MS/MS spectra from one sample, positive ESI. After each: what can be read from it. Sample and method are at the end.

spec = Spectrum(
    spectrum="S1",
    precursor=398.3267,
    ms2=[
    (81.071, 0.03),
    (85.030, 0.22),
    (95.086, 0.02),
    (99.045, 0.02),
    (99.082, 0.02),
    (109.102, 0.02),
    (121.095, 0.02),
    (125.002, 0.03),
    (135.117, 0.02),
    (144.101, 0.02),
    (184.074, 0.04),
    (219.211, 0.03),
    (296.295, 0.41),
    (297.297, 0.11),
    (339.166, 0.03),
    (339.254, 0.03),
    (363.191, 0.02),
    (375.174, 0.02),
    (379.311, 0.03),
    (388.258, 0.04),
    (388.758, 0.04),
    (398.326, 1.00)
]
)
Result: Ion formula probably C23H44NO4+. Elutes at 8.3 min.

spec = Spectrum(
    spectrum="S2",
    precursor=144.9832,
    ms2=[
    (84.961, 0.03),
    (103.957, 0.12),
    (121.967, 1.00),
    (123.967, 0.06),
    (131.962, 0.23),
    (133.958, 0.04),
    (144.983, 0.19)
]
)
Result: Likely chromium adduct ion: CrC2H7NO3+. This scan alone may not settle the call. Elutes at 8.3 min.

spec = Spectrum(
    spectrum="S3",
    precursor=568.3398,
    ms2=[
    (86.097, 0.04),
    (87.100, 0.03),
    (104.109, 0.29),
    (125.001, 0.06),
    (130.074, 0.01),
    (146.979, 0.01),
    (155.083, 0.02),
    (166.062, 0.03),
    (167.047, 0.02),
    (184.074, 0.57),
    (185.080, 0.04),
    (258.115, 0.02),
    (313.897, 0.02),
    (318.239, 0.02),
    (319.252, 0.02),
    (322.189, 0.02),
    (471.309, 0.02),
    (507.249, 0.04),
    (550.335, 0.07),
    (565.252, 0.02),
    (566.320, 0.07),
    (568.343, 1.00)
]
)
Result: A weak lead: LPC 22:6, C30H50NO7P, [M+H]+. This scan alone may not settle the call. Elutes at 8.2 min.
Fragment ions: 86.097 C5H12N+; 125.001 C2H6O4P+; 184.074 C5H15NO4P+; 568.343 precursor

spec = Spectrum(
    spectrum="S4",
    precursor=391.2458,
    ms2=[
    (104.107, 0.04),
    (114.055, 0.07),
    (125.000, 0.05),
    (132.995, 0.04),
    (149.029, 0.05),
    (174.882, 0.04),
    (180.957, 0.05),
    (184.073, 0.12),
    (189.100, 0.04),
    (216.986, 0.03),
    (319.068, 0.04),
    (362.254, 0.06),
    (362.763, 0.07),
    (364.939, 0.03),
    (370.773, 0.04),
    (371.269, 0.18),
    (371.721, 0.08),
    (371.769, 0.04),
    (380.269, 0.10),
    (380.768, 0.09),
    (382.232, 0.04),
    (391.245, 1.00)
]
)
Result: Fragments with one fitting formula: 114.055 C5H8NO2+. No confident formula. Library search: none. Elutes at 8.2 min.

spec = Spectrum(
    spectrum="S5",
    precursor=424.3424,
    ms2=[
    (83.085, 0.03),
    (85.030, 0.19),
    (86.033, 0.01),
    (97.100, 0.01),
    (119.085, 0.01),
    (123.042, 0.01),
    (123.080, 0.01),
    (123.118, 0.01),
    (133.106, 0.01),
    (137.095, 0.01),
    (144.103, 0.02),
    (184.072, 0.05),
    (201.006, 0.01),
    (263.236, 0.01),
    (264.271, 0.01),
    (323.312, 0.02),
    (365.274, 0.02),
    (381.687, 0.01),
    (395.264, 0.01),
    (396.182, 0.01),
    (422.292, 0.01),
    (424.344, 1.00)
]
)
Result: Ion formula probably C25H46NO4+. Elutes at 8.5 min.
Fragment ions: 83.085 C6H11+; 85.030 C4H5O2+; 119.085 C9H11+; 123.118 C9H15+; 144.103 C7H14NO2+; 424.344 precursor

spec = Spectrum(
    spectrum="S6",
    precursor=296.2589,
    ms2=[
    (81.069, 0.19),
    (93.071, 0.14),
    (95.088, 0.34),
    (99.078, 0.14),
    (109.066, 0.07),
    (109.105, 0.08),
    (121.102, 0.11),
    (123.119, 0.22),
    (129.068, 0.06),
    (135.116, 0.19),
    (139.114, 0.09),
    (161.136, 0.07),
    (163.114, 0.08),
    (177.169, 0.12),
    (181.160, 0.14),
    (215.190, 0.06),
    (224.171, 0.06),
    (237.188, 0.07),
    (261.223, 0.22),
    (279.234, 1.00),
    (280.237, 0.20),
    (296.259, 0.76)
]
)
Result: Ion formula probably C18H34NO2+. This scan alone may not settle the call. Elutes at 8.2 min.

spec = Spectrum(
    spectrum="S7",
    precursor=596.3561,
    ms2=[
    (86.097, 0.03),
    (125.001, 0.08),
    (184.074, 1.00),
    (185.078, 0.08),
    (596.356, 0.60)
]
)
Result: Likely the lipid PC 20:1;O2 (C28H54NO10P, [M+H]+). Elutes at 8.6 min.
Fragment ions: 125.001 C2H6O4P+; 184.074 C5H15NO4P+; 596.356 precursor

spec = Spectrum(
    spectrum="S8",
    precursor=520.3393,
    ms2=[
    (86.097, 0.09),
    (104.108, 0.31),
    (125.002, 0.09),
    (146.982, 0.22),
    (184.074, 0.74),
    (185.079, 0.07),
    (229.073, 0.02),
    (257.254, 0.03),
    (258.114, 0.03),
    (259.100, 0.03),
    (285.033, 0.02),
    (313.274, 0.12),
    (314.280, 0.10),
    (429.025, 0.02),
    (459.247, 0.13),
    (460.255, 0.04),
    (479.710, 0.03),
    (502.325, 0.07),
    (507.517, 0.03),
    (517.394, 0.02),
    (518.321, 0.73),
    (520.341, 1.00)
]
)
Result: C26H51NO7P+; most likely C26H50NO7P as [M+H]+. No structure assigned. Elutes at 8.2 min.

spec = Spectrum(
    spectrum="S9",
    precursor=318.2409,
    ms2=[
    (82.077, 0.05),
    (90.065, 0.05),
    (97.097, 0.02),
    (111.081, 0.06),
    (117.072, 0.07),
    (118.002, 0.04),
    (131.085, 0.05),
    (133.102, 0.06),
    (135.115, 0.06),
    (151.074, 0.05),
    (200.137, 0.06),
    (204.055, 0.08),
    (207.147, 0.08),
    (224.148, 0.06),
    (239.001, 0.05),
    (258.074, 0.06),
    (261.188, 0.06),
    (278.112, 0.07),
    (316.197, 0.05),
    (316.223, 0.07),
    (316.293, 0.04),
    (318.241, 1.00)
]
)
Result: Ion formula probably C18H33NNaO2+. This ion alone may not settle the call. Elutes at 8.3 min.

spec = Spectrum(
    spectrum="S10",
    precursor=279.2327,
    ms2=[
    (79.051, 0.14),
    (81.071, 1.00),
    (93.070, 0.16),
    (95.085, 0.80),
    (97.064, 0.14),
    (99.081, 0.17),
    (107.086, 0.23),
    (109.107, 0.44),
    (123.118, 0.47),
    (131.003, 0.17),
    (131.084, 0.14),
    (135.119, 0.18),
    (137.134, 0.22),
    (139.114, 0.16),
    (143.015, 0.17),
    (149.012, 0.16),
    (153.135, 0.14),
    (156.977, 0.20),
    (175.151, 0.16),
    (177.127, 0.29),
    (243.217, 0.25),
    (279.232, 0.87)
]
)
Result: Ion formula probably C18H31O2+. This scan alone may not settle the call. Elutes at 8.4 min.

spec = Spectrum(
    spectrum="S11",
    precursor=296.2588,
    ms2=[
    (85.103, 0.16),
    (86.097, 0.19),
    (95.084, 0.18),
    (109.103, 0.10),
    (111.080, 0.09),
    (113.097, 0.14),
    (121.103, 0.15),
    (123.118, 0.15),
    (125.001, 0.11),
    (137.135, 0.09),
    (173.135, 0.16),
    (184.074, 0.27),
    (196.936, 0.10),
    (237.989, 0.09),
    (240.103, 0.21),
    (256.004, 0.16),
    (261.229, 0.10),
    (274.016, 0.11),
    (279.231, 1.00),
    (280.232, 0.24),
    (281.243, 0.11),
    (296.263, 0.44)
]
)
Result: Ion formula probably C18H34NO2+. This scan alone may not settle the call. Some main peaks are unassigned, so the spectrum may be mixed. Elutes at 8.2 min.

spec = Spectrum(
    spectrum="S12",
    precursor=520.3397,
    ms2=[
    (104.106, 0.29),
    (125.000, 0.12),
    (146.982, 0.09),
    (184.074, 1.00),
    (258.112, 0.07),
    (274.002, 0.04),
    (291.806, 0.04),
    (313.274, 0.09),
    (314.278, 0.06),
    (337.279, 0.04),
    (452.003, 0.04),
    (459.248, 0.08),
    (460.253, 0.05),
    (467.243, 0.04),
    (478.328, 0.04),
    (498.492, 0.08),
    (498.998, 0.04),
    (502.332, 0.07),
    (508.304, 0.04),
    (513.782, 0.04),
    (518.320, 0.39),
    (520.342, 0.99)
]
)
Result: Likely the lipid LPC 18:2 (C26H50NO7P, [M+H]+). Elutes at 8.3 min.
Fragment ions: 125.000 C2H6O4P+; 184.074 C5H15NO4P+; 258.112 C8H21NO6P+; 313.274 C19H37O3+; 502.332 C26H49NO6P+ loss of H2O; 520.342 precursor

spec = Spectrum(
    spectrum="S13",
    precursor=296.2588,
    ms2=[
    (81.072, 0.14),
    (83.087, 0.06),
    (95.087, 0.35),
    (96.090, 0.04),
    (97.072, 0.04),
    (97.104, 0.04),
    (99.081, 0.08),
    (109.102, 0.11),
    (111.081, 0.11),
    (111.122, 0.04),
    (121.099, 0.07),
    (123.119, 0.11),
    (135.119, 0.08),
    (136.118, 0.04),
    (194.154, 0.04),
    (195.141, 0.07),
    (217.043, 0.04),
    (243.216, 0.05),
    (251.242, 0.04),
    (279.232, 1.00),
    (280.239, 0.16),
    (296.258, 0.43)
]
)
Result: Ion formula probably C18H34NO2+. Elutes at 8.2 min.
Fragment ions: 95.087 C7H11+; 99.081 C6H11O+; 109.102 C8H13+; 111.081 C7H11O+; 194.154 C12H20NO+; 279.232 C18H31O2+ loss of NH3; 296.258 precursor

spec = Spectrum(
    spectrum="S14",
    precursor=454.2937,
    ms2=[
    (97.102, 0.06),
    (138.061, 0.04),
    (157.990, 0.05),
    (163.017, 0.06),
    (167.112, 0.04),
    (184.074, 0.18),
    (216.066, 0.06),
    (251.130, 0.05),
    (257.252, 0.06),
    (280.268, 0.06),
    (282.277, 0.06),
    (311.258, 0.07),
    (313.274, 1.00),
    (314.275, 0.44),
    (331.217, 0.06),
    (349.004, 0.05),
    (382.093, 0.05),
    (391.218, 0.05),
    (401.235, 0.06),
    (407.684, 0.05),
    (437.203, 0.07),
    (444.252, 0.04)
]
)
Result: Ion formula probably C21H45NO7P+. Elutes at 8.2 min.

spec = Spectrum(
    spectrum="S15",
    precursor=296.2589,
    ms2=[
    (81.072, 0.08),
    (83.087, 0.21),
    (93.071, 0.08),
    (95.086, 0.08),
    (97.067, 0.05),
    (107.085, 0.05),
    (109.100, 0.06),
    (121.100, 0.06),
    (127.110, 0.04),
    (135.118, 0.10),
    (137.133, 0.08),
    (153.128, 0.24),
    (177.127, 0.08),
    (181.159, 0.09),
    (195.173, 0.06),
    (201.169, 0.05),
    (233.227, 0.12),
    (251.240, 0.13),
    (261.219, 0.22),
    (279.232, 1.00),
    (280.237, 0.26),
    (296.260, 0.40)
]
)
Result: Ion formula probably C18H34NO2+. Elutes at 8.4 min.
Fragment ions: 83.087 C6H11+; 93.071 C7H9+; 95.086 C7H11+; 107.085 C8H11+; 135.118 C10H15+; 137.133 C10H17+; 153.128 C10H17O+; 181.159 C12H21O+; 233.227 C17H29+ loss of CH5NO2; 279.232 C18H31O2+ loss of NH3; 296.260 precursor

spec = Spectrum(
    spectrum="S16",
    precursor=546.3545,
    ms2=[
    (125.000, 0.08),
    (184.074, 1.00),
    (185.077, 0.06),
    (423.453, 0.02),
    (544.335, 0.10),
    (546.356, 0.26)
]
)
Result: A weak lead: LPC 20:3, C28H52NO7P, [M+H]+. This scan alone may not settle the call. Elutes at 8.3 min.
Fragment ions: 125.000 C2H6O4P+; 184.074 C5H15NO4P+; 546.356 precursor

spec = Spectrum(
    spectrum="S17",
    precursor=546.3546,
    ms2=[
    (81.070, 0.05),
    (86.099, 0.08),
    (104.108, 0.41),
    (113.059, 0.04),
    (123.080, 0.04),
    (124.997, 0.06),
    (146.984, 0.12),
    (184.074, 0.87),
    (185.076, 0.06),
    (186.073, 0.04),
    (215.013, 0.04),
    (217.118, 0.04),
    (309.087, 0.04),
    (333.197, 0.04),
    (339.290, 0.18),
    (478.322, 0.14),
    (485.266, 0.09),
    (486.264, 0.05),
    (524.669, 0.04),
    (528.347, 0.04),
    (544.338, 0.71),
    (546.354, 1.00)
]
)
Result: Fragments with one fitting formula: 104.108 C5H14NO+, 81.070 C6H9+. Often a marker: 104.108 (choline); isomers are possible. No confident formula. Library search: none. Elutes at 8.4 min.

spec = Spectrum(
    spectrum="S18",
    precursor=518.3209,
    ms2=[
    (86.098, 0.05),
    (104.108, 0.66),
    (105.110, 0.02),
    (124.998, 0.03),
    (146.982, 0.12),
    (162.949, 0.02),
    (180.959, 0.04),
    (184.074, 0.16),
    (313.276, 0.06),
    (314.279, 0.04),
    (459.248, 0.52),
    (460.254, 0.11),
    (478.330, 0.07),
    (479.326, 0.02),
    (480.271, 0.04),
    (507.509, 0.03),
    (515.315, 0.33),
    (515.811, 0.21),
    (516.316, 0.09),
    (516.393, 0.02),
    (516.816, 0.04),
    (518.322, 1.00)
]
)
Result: A weak lead: LPC 16:0, C24H50NO7P, [M+Na]+. Elutes at 8.3 min.

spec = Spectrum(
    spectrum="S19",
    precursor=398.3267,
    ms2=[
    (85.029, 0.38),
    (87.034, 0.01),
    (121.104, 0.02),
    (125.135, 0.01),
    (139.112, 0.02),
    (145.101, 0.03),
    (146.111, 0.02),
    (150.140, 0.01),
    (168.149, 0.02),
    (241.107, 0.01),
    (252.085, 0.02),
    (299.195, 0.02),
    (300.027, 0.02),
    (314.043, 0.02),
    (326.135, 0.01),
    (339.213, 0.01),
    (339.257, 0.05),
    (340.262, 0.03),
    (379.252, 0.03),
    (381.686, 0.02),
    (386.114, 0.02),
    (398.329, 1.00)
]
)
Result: Ion formula probably C23H44NO4+. Class: Fatty Acyls. Elutes at 8.2 min.
Fragment ions: 85.029 C4H5O2+; 139.112 C9H15O+; 145.101 C11H13+; 398.329 precursor

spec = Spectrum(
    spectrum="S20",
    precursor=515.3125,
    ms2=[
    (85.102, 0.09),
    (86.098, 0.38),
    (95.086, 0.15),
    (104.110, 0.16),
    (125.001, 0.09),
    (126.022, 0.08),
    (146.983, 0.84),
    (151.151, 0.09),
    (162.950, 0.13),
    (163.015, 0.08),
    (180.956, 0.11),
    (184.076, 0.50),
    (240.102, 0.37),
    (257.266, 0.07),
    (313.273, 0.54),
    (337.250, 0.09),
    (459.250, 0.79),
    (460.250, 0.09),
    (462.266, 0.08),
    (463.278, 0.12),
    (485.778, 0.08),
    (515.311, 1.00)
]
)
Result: Fragments with one fitting formula: 95.086 C7H11+, 85.102 C6H13+. No confident formula. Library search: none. Elutes at 8.2 min.

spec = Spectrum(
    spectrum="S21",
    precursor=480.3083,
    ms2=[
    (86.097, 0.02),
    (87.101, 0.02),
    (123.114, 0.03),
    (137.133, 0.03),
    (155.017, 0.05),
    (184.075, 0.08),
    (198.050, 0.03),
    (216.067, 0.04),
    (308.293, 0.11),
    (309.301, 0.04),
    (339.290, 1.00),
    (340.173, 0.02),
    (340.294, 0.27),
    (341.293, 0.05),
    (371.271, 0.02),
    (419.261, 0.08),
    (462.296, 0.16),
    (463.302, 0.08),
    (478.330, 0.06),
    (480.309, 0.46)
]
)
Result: The ion is C23H47NO7P+. This scan alone may not settle the call. Elutes at 8.5 min.

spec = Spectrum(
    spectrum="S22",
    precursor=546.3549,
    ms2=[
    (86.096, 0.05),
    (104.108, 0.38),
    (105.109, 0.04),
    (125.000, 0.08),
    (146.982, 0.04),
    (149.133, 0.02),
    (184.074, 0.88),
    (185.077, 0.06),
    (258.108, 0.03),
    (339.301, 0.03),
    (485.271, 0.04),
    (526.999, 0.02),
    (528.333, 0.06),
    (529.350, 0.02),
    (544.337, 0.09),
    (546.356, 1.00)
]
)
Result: A weak lead: LPC 20:3, C28H52NO7P, [M+H]+. This scan alone may not settle the call. Elutes at 8.4 min.
Fragment ions: 86.096 C5H12N+; 104.108 C5H14NO+; 125.000 C2H6O4P+; 184.074 C5H15NO4P+; 546.356 precursor

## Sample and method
Organism or sample type: Mus musculus
Acquired on: maXis 4G
Preparation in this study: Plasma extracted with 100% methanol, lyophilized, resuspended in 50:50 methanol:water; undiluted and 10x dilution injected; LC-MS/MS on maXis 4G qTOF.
Run details: material: portal vein blood plasma; setting: germ-free; dose: undiluted; extract: methanol
Project: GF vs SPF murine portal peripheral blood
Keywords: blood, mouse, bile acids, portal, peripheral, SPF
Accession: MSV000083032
